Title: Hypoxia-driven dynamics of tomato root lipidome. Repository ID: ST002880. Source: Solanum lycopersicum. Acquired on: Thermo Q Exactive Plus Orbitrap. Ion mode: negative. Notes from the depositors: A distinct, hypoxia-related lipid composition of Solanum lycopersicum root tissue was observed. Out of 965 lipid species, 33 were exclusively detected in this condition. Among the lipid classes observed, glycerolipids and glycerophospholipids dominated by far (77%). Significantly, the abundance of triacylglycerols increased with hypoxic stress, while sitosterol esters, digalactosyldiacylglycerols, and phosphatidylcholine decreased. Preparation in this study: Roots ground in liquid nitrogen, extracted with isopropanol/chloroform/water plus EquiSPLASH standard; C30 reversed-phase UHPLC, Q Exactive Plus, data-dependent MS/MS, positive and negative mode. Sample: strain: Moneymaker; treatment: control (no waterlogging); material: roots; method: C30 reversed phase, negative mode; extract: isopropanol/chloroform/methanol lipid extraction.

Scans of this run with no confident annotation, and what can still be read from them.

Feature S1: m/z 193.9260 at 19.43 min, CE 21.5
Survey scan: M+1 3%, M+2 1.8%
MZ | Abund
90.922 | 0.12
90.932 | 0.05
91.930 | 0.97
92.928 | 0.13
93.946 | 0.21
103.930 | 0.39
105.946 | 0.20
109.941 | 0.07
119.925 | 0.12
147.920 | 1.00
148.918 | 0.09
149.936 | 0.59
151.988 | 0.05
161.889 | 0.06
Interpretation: Reads as inorganic or metal-containing ion. Estimated probability 0.80.

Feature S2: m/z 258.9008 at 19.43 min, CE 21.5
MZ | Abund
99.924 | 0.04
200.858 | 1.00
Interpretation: Reads as inorganic or metal-containing ion. A better scan would help confirm this. Estimated probability 0.78.

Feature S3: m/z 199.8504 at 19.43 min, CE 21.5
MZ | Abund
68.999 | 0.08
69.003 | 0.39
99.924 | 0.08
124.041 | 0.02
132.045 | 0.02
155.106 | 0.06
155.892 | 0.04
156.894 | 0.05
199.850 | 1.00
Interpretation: Reads as inorganic or metal-containing ion. A better scan would help confirm this. Estimated probability 0.78.

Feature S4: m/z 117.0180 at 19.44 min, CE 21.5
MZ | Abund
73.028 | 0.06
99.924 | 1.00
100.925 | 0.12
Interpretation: Reads as inorganic or metal-containing ion. Estimated probability 0.80. The spectrum may be mixed.

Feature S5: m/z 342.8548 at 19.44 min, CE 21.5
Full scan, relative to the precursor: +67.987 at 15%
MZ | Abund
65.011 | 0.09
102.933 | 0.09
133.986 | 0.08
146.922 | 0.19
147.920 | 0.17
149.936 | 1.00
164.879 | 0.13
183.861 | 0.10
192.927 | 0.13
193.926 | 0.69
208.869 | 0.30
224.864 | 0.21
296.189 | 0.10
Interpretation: Reads as inorganic or metal-containing ion. Estimated probability 0.80.

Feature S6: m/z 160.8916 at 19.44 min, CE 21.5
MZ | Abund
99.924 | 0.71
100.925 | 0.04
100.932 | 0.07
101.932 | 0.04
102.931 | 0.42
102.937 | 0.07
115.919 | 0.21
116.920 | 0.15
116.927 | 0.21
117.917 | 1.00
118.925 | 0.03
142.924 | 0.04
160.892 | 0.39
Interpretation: Reads as inorganic or metal-containing ion. Estimated probability 0.80. The spectrum may be mixed.

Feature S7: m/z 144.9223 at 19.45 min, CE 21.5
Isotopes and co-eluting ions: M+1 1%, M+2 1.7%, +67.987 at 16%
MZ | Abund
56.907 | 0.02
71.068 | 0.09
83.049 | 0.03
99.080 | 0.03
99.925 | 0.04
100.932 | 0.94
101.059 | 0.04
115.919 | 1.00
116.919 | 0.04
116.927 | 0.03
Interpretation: Reads as inorganic or metal-containing ion. Estimated probability 0.80.

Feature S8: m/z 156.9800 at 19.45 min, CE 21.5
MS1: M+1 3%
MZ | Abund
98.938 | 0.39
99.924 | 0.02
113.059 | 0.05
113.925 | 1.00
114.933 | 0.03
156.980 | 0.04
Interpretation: Reads as inorganic or metal-containing ion. Estimated probability 0.80.

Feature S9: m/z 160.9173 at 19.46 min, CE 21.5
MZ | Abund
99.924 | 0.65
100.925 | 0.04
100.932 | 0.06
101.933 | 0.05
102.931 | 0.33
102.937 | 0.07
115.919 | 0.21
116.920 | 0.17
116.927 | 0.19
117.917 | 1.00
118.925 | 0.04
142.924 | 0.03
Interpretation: Reads as inorganic or metal-containing ion. Estimated probability 0.80. The spectrum may be mixed.

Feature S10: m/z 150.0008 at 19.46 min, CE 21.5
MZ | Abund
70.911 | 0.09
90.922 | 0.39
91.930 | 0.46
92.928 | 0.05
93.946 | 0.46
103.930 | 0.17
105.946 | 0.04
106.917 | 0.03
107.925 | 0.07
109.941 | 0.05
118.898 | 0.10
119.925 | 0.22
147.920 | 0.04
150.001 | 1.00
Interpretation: Reads as inorganic or metal-containing ion. Estimated probability 0.80. The spectrum may be mixed.

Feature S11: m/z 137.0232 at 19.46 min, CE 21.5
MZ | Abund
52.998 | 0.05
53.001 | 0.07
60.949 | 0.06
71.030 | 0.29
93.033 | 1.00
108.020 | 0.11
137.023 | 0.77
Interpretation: Losses from the precursor: CO2 to 93.033. Formula: undetermined. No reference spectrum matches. The spectrum may be mixed.

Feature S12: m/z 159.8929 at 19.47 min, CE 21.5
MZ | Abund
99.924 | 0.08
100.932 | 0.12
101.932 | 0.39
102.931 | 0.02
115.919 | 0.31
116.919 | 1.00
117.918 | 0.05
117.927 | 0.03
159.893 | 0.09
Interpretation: Reads as inorganic or metal-containing ion. Estimated probability 0.80. The spectrum may be mixed.

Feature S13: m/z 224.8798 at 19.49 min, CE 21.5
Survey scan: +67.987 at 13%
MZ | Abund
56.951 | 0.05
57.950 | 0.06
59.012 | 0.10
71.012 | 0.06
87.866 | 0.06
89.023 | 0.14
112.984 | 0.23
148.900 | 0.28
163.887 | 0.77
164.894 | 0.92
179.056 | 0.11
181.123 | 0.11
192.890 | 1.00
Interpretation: Reads as inorganic or metal-containing ion. Estimated probability 0.80.

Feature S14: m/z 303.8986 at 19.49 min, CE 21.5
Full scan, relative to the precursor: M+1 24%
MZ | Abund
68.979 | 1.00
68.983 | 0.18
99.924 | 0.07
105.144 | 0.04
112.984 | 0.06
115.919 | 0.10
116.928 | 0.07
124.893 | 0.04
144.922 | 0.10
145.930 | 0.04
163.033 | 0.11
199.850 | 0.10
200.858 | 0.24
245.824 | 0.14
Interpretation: Reads as inorganic or metal-containing ion. Estimated probability 0.80.

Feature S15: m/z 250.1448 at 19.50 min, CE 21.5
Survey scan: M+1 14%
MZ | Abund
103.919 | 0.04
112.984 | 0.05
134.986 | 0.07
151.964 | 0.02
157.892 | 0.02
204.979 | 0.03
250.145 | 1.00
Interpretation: Reads as inorganic or metal-containing ion. Estimated probability 0.80.

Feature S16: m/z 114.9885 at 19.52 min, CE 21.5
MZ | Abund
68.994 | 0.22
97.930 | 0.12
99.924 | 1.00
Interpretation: Reads as inorganic or metal-containing ion. A better scan would help confirm this. Estimated probability 0.76. The spectrum may be mixed.

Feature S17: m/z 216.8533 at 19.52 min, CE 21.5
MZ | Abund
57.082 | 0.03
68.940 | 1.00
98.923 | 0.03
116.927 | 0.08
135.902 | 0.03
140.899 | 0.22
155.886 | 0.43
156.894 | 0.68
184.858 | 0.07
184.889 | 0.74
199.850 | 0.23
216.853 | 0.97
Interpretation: Reads as inorganic or metal-containing ion. Estimated probability 0.80. The spectrum may be mixed.

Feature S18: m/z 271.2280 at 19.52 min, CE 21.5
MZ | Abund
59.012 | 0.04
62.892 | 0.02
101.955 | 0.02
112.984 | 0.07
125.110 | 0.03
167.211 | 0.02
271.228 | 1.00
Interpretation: Tentative composition C16H31O3-.

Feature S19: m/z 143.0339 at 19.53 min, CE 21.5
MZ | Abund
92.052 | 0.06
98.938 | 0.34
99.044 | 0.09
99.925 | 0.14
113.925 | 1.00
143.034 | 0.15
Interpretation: Reads as inorganic or metal-containing ion. Estimated probability 0.80. The spectrum may be mixed.

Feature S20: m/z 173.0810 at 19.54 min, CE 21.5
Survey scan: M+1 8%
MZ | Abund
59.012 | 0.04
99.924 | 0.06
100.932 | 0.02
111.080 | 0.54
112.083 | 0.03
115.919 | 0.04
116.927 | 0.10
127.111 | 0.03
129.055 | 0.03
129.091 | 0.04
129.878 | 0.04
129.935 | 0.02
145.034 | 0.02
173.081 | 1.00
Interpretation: Reads as inorganic or metal-containing ion. A better scan would help confirm this. Estimated probability 0.78.

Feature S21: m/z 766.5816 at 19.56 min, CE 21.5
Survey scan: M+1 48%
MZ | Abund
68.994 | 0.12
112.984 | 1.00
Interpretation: Tentative composition C42H81NNaO9-. Another ion of the same compound would help confirm this.

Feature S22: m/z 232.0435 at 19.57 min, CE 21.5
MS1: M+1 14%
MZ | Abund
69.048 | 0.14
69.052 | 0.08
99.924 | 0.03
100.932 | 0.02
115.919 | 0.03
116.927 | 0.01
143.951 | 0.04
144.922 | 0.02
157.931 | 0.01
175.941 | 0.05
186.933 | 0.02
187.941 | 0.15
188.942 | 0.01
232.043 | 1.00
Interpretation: Reads as inorganic or metal-containing ion. Estimated probability 0.80.

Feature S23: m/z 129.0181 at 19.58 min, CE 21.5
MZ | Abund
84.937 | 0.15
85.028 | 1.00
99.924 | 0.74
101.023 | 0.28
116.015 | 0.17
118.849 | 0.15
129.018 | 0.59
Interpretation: Reads as inorganic or metal-containing ion. Estimated probability 0.80. The spectrum may be mixed.

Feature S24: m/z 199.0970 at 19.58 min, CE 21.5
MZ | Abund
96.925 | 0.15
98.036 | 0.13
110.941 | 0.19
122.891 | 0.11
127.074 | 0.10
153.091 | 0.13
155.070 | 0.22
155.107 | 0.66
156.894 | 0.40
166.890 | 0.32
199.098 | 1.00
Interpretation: Losses from the precursor: CO2 to 155.107. Formula: undetermined. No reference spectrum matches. The spectrum may be mixed.

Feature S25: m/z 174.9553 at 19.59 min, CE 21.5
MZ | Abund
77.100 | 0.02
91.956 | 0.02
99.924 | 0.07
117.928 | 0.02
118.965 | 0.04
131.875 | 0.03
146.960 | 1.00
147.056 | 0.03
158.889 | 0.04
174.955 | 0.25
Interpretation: Reads as inorganic or metal-containing ion. A better scan would help confirm this. Estimated probability 0.78.

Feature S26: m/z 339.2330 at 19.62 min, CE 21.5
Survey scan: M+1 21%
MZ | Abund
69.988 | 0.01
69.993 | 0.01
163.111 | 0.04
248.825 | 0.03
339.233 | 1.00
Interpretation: Ion formula C23H31O2-; adduct and structure open.

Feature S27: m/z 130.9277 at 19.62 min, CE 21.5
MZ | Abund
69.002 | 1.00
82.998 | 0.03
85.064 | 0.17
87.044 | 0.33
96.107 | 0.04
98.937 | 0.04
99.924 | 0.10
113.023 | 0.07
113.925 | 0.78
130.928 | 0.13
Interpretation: Reads as inorganic or metal-containing ion. A better scan would help confirm this. Estimated probability 0.78. The spectrum may be mixed.

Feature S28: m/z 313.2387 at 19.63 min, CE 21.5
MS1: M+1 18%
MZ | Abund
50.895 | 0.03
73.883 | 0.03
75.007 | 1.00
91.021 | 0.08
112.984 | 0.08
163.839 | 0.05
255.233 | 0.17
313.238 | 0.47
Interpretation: C18H33O4-; most likely C18H34O4 as [M-H]-. No structure assigned. Some main peaks are unassigned, so the spectrum may be mixed.

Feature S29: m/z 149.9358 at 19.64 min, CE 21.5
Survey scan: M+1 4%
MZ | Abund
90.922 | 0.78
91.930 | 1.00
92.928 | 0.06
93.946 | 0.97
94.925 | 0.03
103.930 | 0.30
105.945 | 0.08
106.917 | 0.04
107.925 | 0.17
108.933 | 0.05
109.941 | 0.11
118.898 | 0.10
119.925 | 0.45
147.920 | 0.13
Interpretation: Reads as inorganic or metal-containing ion. Estimated probability 0.80.
